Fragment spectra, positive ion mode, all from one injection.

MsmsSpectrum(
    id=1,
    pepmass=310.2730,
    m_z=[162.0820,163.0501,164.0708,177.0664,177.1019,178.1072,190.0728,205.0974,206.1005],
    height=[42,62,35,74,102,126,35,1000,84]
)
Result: Ion formula probably C19H36NO2+. Some main peaks are unassigned, so the spectrum may be mixed. Retention time: 2.4 min.

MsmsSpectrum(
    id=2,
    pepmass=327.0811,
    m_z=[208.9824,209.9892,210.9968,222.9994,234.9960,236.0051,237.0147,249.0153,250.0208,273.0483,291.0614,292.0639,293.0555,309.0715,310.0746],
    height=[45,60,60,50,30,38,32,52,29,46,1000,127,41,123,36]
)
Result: Precursor loses H2O to 309.0715, 2 H2O to 291.0614. Retention time: 7.2 min.

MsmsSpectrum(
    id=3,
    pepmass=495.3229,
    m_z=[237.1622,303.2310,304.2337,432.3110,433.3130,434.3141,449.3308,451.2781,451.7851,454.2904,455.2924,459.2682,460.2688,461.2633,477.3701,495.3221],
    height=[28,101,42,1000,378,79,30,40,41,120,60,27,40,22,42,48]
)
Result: Formula candidates: C27H47N2O4S+ (score 0.12, explains 72%). Retention time: 13.2 min.

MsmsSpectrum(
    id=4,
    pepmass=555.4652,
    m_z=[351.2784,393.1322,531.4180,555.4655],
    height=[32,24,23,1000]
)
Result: Ion formula probably C39H59N2+. Retention time: 15.4 min.

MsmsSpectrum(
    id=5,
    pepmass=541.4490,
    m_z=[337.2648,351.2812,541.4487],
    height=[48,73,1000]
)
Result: Ion formula probably C38H57N2+. A better scan would help confirm this. Confidence 0.83. Retention time: 15.5 min.
Annotated peaks: 337.2648: C23H33N2+ | 351.2812: C24H35N2+ | 541.4487: C38H57N2+ precursor
Candidates for C38H56N2 [M+H]+, with the chance of each: Sandacrabin A, CC(C)=CCCC(C)=CCCC(C)=CCn1c(C=C(C)CCC=C(C)CCC=C(C)C)nc2cc(C)c(C)cc21 0.29 | 2,3,5,6-tetrakis(octa-2,7-dienyl)benzene-1,4-diamine, C=CCCCC=CCc1c(N)c(CC=CCCCC=C)c(CC=CCCCC=C)c(N)c1CC=CCCCC=C 0.06 | something else 0.65

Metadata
Organism: Sorangium cellulosum
Instrument: maXis 4G
Extract: culture extract
Medium: H medium
Method: SPL-MS2
Strain: So ce38
Title: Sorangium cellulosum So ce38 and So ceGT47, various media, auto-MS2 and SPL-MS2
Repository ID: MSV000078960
